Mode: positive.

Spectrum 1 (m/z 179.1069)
strong (>30%): 55.9342 57.0333 [C3H5O+]
medium (5-30%): 96.9608 105.0697 [C8H9+ (loss of C3H6O2)] 114.9713 128.9507 151.0754 [C9H11O2+ (loss of C2H4)] 179.1070 [C11H15O2+ (precursor)]
-> Likely formula C11H14O2 ([M+H]+, ion C11H15O2+). Confidence 0.83. RT = 8.7 min

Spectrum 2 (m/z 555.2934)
strong (>30%): 155.0102 [C3H8O5P+] 313.2738 [C19H37O3+]
medium (5-30%): 81.0697 [C6H9+] 83.0854 [C6H11+] 95.0854 [C7H11+] 98.9841 [H4O4P+] 109.1011 [C8H13+] 393.2399 [C19H38O6P+]
weak (<5%): 81.0333 [C5H5O+] 317.0633 [C9H18O10P+]
-> Likely the lipid LPI 16:0 (C25H49O12P, [M+H-H2O]+). Confidence 0.83. RT = 8.7 min

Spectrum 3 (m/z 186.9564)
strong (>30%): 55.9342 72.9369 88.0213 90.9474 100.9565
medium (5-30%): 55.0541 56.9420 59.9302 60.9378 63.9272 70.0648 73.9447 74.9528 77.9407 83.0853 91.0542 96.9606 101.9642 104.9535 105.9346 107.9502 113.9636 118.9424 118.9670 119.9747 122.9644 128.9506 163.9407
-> Reads as inorganic or metal-containing ion. Confidence 0.80. RT = 8.8 min

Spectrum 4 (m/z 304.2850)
strong (>30%): 58.0650 [C3H8N+] 74.0598 [C3H8NO+] 88.0755 [C4H10NO+] 122.0811 [C4H12NO3+] 256.2639 [C16H34NO+ (loss of CH4O2)] 304.2856 [C17H38NO3+ (precursor)]
medium (5-30%): 60.0441 [C2H6NO+] 71.0852 [C5H11+] 86.0597 [C4H8NO+] 118.0861 [C5H12NO2+] 208.8822 286.2765
weak (<5%): 85.1011 [C6H13+] 104.0704 [C4H10NO2+]
-> Tentatively N,N-bis(2-hydroxyethyl)tridecan-1-amine oxide, CCCCCCCCCCCCC[N+]([O-])(CCO)CCO or a related isomer (C17H37NO3, [M+H]+). Class: Organonitrogen compounds. Confidence 0.54. RT = 8.8 min.
Chance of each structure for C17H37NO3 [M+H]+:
  54% N,N-bis(2-hydroxyethyl)tridecan-1-amine oxide, CCCCCCCCCCCCC[N+]([O-])(CCO)CCO
  46% other

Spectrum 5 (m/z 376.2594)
strong (>30%): 376.2593 [C21H34N3O3+ (precursor)]
medium (5-30%): 209.1285 [C11H17N2O2+] 218.1289 [C12H16N3O+] 275.1757 [C16H23N2O2+ (*c1cc(NC(=O)C(C)(C)C)cc(NC(=O)C(C)(C)C)c1)] 292.2023 [C16H26N3O2+ (*Nc1cc(NC(=O)C(C)(C)C)cc(NC(=O)C(C)(C)C)c1)] 293.1864 [C16H25N2O3+ (loss of C5H9N)] 302.1866 [C17H24N3O2+ (loss of C4H10O)]
weak (<5%): 125.0708 [C6H9N2O+] 126.0548 [C6H8NO2+] 208.1445 [C11H18N3O+] 210.1127 [C11H16NO3+] 219.1129 [C12H15N2O2+] 358.2487 [C21H32N3O2+ (loss of H2O)]
-> Likely CC(C)(C)C(=O)Nc1cc(NC(=O)C(C)(C)C)cc(NC(=O)C(C)(C)C)c1 (C21H33N3O3, [M+H]+). Class: Benzene and substituted derivatives. Confidence 0.70. RT = 8.9 min.
Chance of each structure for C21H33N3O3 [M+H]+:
  70% CC(C)(C)C(=O)Nc1cc(NC(=O)C(C)(C)C)cc(NC(=O)C(C)(C)C)c1
  30% other

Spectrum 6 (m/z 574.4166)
strong (>30%): 89.0600 [C4H9O2+] 114.0555 133.0867 [C6H13O3+]
medium (5-30%): 73.0651 [C4H9O+] 87.0444 [C4H7O2+] 117.0913 [C6H13O2+] 158.0820 [C7H12NO3+] 177.1134 187.1707 313.2765 314.2804
weak (<5%): 459.2861
-> Composition C27H60NO11+; not identified further. Class: Organooxygen compounds. This scan alone may not settle the call. Confidence 0.97. RT = 8.9 min

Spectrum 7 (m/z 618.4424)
strong (>30%): 89.0601 [C4H9O2+] 133.0867 [C6H13O3+]
medium (5-30%): 87.0443 [C4H7O2+] 117.0917 [C6H13O2+] 177.1140 [C11H15NO+•] 187.1698 [C11H23O2+] 218.9042 438.2144
weak (<5%): 109.0951 453.5340
-> Likely formula C29H60O12 ([M+NH4]+, ion C29H64NO12+). Class: Organooxygen compounds. Confidence 0.87. RT = 8.9 min.
Chance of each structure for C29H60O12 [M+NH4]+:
  10% CC(CO)OCC(C)OCC(C)OCC(C)OCC(C)OCC(C)OCC(C)OCCOCCOCCOCCO (in silico)
  90% other

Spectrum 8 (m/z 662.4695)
strong (>30%): 89.0595 [C4H9O2+] 133.0858 [C6H13O3+]
medium (5-30%): 87.0438 [C4H7O2+] 117.0902 [C6H13O2+] 127.1605 147.9676 177.1126 [C8H17O4+] 221.1375 [C10H21O5+] 315.8545 389.2823 429.0291
-> Likely formula C31H64O13 ([M+NH4]+, ion C31H68NO13+). Confidence 0.73. RT = 8.9 min.
Chance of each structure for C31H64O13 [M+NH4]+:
  19% CCCCCCCOCCOCCOCCOCCOCCOCCOCCOCCOCCOCCOCCOCCO
  7% CC(CO)OCC(C)OCC(C)OCC(C)OCC(C)OCC(C)OCC(C)OCCOCCOCCOCCOCCO (in silico)
  74% other

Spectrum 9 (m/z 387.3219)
strong (>30%): 70.0649 [C4H8N+] 115.0865 [C5H11N2O+]
medium (5-30%): 116.0705 [C5H10NO2+]
-> Tentatively 3-hydroxyhexadecanoyl ornithine, CCCCCCCCCCCCCC(O)CC(=O)NC(CCCN)C(=O)O or a related isomer (C21H42N2O4, [M+H]+). Class: Carboxylic acids and derivatives. Confidence 0.56. RT = 9.0 min.
Chance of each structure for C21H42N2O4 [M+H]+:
  56% 3-hydroxyhexadecanoyl ornithine, CCCCCCCCCCCCCC(O)CC(=O)NC(CCCN)C(=O)O
  44% other

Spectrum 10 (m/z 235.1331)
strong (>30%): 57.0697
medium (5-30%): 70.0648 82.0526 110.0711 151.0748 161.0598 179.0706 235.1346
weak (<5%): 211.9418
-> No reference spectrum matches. Formula: undetermined. Precursor loses C4H8 to 179.0706. Low-mass fragments fit 70.0648 C4H8N+, 57.0697 C4H9+. RT = 9.1 min

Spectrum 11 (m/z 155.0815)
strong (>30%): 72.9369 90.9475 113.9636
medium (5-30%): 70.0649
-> Ion formula probably C7H11N2O2+. Some main peaks are unassigned, so the spectrum may be mixed. RT = 9.1 min

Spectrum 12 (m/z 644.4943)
strong (>30%): 89.0594 [C4H9O2+] 133.0859 [C6H13O3+]
medium (5-30%): 87.0439 [C4H7O2+] 88.1143 177.1119 [C8H17O4+] 444.8927 459.2796 [C20H43O11+] 571.3524
-> Likely formula C32H66O11 ([M+NH4]+, ion C32H70NO11+). Class: Organooxygen compounds. Confidence 0.89. RT = 9.1 min.
Chance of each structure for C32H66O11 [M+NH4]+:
  37% CCCCCCCCCCCCOCCOCCOCCOCCOCCOCCOCCOCCOCCOCCO
  6% CC(C)CC(C)CC(CC(C)C)OCCOCCOCCOCCOCCOCCOCCOCCOCCOCCO
  4% CCCCCCCCCCC(C)OCCOCCOCCOCCOCCOCCOCCOCCOCCOCCO (in silico)
  53% other

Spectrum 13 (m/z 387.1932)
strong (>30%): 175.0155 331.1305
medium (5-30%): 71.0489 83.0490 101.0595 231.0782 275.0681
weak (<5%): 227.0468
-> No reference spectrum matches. Ranked ion formulas (unconfirmed): C19H32O6P+, score 0.58; C24H28NaO3+, score 0.11. If right, neutral C19H31O6P, [M+H]+. If C19H32O6P+: assigned ions: 331.1305 C15H24O6P+, 275.0681 C11H16O6P+, 231.0782 C10H16O4P+, 227.0468 C10H12O4P+, 175.0155 C6H8O4P+, 101.0595 C5H9O2+, 83.0490 C5H7O+, 71.0489 C4H7O+. Precursor loses C4H8 to 331.1305. RT = 9.2 min

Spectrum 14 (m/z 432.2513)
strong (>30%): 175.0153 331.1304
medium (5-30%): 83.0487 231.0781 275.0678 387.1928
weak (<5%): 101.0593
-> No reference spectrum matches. Ranked ion formulas (unconfirmed): C21H39NO6P+, score 0.56. If C21H39NO6P+: fragment formulas: 387.1928 C19H32O6P+, 331.1304 C15H24O6P+, 275.0678 C11H16O6P+, 231.0781 C10H16O4P+, 175.0153 C6H8O4P+, 101.0593 C5H9O2+, 83.0487 C5H7O+. Precursor loses C2H7N to 387.1928. RT = 9.2 min

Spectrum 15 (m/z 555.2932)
strong (>30%): 141.1135 155.0103 [C3H8O5P+] 313.2744 [C19H37O3+]
medium (5-30%): 81.0697 [C6H9+] 83.0852 [C6H11+] 95.0854 [C7H11+] 98.9839 [H4O4P+] 109.1012 [C8H13+] 119.0855 [C9H11+] 317.0637 [C9H18O10P+]
-> Ion formula probably C25H48O11P+. Confidence 0.77. RT = 9.2 min

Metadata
Organism: Amycolatopsis japonicum
Instrument: Orbitrap ID-X
Preparation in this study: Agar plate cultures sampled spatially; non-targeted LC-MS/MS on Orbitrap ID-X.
Genotype: EDDS gene deletion mutant
Setting: agar plate
Dataset: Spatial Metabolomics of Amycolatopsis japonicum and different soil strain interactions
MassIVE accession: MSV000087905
